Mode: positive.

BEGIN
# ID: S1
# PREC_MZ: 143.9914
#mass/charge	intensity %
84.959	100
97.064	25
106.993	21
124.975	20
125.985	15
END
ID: Reads as inorganic or metal-containing ion. This scan alone may not settle the call. Confidence 0.75. tR 60 s.

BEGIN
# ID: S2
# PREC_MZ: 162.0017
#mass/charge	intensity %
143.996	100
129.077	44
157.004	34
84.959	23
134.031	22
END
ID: Reads as inorganic or metal-containing ion. This scan alone may not settle the call. Confidence 0.76. tR 68 s.

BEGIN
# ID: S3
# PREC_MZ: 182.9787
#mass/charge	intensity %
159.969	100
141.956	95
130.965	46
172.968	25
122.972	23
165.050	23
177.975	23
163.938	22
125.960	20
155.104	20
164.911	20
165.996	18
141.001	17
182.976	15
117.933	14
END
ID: Reads as inorganic or metal-containing ion. This scan alone may not settle the call. Confidence 0.71. tR 69 s.

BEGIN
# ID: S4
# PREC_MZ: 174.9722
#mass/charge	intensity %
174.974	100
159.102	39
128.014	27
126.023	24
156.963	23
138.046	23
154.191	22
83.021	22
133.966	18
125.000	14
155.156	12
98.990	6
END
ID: Losses from the precursor: H2O to 156.963. No confident formula. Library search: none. tR 81 s.

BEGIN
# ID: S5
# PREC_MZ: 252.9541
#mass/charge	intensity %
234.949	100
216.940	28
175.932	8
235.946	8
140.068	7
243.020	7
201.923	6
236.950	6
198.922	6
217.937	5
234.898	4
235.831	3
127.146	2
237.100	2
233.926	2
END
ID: Reads as inorganic or metal-containing ion. Confidence 0.80. tR 94 s.

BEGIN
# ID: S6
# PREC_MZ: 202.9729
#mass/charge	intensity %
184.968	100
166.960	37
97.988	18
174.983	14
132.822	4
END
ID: Reads as inorganic or metal-containing ion. This scan alone may not settle the call. Confidence 0.78. tR 97 s.

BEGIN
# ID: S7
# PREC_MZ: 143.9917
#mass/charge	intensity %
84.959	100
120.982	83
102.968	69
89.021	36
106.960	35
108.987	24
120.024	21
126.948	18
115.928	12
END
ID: Reads as inorganic or metal-containing ion. This scan alone may not settle the call. Confidence 0.69. tR 139 s.

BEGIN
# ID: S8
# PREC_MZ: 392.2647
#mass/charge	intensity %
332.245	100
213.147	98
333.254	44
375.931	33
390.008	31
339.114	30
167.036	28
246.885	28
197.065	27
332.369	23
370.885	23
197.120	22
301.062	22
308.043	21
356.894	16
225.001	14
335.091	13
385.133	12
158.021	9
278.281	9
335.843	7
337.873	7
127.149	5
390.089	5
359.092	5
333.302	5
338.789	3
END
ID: Losses from the precursor: C2H4O2 to 332.245. Small ions: 127.149 C9H19+. Ranked ion formulas (unconfirmed): C19H38NO7+ 0.13. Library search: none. tR 152 s.

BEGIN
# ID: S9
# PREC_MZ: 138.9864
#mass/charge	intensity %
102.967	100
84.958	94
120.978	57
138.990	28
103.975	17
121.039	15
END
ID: Reads as inorganic or metal-containing ion. This scan alone may not settle the call. Confidence 0.68. tR 171 s.

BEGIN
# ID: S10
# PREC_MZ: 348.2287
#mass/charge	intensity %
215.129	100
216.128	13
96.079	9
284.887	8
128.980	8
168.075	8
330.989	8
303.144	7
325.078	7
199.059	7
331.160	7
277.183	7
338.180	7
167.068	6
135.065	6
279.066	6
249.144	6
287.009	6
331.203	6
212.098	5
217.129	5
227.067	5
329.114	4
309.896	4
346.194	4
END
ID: Ranked ion formulas (unconfirmed): C19H30N3O3+ 0.52. The first would be C19H29N3O3 as [M+H]+. Assuming C19H30N3O3+: assigned ions: 331.203 C19H27N2O3+, 277.183 C17H25O3+, 168.075 C7H10N3O2+. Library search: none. tR 175 s.

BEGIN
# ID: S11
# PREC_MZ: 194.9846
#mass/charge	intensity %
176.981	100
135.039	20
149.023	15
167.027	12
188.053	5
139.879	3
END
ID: Reads as inorganic or metal-containing ion. This scan alone may not settle the call. Confidence 0.78. tR 177 s.

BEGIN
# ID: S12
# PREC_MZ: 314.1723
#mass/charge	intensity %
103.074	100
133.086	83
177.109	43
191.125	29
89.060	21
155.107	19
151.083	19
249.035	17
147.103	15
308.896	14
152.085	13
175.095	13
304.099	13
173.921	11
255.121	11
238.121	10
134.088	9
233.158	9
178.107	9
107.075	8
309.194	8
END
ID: Best ion formula, uncertain: C19H24NO3+. Another ion of the same compound would help confirm this. Confidence 0.63. tR 192 s.
Fragment ions: 103.074 C5H11O2+; 147.103 C7H15O3+; 155.107 C9H15O2+; 238.121 C16H16NO+

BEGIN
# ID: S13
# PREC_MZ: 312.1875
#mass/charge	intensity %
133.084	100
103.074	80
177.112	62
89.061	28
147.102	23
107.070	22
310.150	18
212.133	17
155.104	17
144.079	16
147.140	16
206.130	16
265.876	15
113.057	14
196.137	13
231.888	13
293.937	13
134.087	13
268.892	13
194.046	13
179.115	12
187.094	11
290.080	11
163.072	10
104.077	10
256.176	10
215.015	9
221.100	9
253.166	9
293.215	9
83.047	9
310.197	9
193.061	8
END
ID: Small ions: 147.140 C8H19O2+, 107.070 C4H11O3+, 89.061 C4H9O2+. No confident formula. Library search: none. tR 192 s.

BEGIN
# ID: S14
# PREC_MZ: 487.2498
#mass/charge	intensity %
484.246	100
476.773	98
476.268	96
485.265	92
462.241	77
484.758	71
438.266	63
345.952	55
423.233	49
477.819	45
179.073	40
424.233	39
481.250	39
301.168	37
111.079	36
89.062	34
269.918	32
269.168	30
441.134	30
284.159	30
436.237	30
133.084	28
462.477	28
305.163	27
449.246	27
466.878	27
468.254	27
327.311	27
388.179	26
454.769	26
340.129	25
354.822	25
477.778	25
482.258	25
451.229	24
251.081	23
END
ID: Losses from the precursor: 2 H2O to 451.229, CH2O2 + H2O to 423.233. No confident formula. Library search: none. tR 195 s.

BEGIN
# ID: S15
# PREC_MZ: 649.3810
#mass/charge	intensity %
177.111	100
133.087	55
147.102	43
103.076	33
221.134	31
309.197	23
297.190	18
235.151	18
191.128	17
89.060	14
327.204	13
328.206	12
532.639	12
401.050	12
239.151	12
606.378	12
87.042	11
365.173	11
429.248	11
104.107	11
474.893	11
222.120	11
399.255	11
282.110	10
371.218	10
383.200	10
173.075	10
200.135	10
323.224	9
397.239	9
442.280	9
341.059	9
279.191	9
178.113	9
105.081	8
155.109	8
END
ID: Losses from the precursor: HNCO to 606.378. Small ions: 155.109 C9H15O2+, 104.107 C5H14NO+, 89.060 C4H9O2+. No confident formula. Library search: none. tR 197 s.

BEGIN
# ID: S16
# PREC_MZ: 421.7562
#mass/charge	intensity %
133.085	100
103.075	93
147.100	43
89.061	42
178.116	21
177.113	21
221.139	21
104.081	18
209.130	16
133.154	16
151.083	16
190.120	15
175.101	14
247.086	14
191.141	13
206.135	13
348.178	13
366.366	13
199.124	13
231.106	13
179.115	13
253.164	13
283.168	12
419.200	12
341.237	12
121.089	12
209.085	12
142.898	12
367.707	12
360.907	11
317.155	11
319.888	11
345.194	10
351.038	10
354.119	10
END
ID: Small ions: 104.081 C3H10N3O+, 89.061 C4H9O2+. No confident formula. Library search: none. tR 210 s.

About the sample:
Organism: Homo sapiens
MS platform: maXis
Run details: extract: ethanol-water 1:1; clinical group: healthy; material: facial skin swab; method: C18 reverse phase, ESI positive, maXis
Study: Shiseido skin samples
Keywords: skin, beauty products
MassIVE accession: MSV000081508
